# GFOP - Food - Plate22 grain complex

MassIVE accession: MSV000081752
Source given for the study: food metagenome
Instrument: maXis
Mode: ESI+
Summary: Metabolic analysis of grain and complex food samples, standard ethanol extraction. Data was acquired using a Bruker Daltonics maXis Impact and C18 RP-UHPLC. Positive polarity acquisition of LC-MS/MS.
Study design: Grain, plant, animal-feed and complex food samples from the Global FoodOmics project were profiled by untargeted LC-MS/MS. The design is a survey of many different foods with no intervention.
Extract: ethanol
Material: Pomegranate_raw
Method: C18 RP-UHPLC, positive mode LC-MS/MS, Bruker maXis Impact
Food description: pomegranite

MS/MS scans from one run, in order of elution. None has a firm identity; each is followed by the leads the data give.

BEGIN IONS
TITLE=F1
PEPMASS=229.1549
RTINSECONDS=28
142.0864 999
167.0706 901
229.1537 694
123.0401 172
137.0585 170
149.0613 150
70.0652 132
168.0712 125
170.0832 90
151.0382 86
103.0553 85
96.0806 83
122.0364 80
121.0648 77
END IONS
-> The ion is C11H21N2O3+. This scan alone may not settle the call.

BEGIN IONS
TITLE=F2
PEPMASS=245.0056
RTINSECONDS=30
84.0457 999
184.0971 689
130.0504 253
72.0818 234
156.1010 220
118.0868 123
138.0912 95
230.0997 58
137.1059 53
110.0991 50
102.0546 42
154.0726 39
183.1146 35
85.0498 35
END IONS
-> The ion is C7H10KO7+. This ion alone may not settle the call. Some main peaks are unassigned, so the spectrum may be mixed.

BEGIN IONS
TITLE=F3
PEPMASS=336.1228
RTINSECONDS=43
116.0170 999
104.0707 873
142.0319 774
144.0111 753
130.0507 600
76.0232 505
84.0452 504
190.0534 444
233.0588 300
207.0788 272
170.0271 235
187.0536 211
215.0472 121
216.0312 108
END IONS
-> Likely Glutathione ethyl ester, CCOC(=O)CNC(=O)C(CS)NC(=O)CCC(N)C(=O)O or a close isomer (C12H21N3O6S, [M+H]+).
Structure candidates for C12H21N3O6S [M+H]+, most likely first: Glutathione ethyl ester, CCOC(=O)CNC(=O)C(CS)NC(=O)CCC(N)C(=O)O: 0.78 | not listed: 0.22
Assigned peaks: 84.0452: C4H6NO+ | 104.0707: C4H10NO2+ | 116.0170: C4H6NOS+ | 130.0507: C5H8NO3+ | 142.0319: C6H8NOS+ | 144.0111: C5H6NO2S+ | 170.0271: C7H8NO2S+ | 187.0536: C7H11N2O2S+ | 190.0534: C7H12NO3S+ | 233.0588: C8H13N2O4S+

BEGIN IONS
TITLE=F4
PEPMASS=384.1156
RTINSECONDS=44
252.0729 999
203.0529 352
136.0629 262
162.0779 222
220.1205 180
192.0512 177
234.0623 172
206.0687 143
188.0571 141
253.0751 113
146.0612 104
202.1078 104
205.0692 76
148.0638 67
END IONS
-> [M+H]+ of C14H17N5O8, probably S-N6-succinyladenosine, O=C(O)CC(Nc1ncnc2c1ncn2C1OC(CO)C(O)C1O)C(=O)O.
Structure candidates for C14H17N5O8 [M+H]+, most likely first: S-N6-succinyladenosine, O=C(O)CC(Nc1ncnc2c1ncn2C1OC(CO)C(O)C1O)C(=O)O: 0.72 | not listed: 0.28
Assigned peaks: 146.0612: C9H8NO+ | 162.0779: C7H8N5+ | 188.0571: C8H6N5O+ | 203.0529: C6H9N3O5+• | 206.0687: C10H10N2O3+• | 234.0623: C9H8N5O3+ | 252.0729: C9H10N5O4+ from *n1cnc2c(NC(CC(=O)O)C(=O)O)ncnc21

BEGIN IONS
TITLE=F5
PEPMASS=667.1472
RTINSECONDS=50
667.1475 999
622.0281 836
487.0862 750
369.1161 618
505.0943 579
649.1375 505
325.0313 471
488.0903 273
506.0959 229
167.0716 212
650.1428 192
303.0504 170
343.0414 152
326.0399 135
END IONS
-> Tentative composition C27H32NaO18+.
Assigned peaks: 303.0504: C15H11O7+ | 325.0313: C15H10NaO7+ | 326.0399: C15H11NaO7+• | 343.0414: C15H12NaO8+ | 369.1161: C15H22NaO9+ | 487.0862: C21H20NaO12+ | 505.0943: C21H22NaO13+ | 649.1375: C27H30NaO17+ | 667.1475: precursor

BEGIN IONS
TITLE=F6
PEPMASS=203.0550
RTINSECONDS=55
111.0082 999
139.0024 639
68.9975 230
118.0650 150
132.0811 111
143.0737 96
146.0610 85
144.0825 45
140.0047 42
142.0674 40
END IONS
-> C8H11O6+; most likely C8H10O6 as [M+H]+. No structure assigned. Class: Carboxylic acids and derivatives.
Structure candidates for C8H10O6 [M+H]+, most likely first: Ethyl aconitate, CCOC(=O)C=C(CC(=O)O)C(=O)O: 0.30 | 3-ethoxycarbonylpent-2-enedioic acid, CCOC(=O)C(=CC(=O)O)CC(=O)O: 0.22 | 2-(3-ethoxy-3-oxopropylidene)propanedioic acid, CCOC(=O)CC=C(C(=O)O)C(=O)O: 0.05 | not listed: 0.43
Assigned peaks: 68.9975: C3HO2+ | 111.0082: C5H3O3+

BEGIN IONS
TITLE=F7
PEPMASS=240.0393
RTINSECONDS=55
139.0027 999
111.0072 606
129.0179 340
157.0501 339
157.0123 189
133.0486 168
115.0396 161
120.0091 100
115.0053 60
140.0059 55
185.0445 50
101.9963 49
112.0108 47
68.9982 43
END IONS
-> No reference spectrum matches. No confident formula. Fragments with one fitting formula: 111.0072 C5H3O3+.

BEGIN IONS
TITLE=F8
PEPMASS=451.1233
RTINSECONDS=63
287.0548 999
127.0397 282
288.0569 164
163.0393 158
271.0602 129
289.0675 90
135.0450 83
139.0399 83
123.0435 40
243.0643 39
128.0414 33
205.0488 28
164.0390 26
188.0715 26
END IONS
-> C21H23O11+; most likely C21H22O11 as [M+H]+. No structure assigned. Class: Flavonoids.
Structure candidates for C21H22O11 [M+H]+, most likely first: Astilbin, CC1OC(OC2C(=O)c3c(O)cc(O)cc3OC2c2ccc(O)c(O)c2)C(O)C(O)C1O: 0.10 | OCC1OC(OC2=Cc3c(O)cc(O)cc3OC2c2ccc(O)c(O)c2)C(O)C(O)C1O: 0.04 | not listed: 0.86
Assigned peaks: 127.0397: C6H7O3+ | 135.0450: C8H7O2+ | 139.0399: C7H7O3+ | 163.0393: C9H7O3+ | 271.0602: C15H11O5+ | 287.0548: C15H11O6+
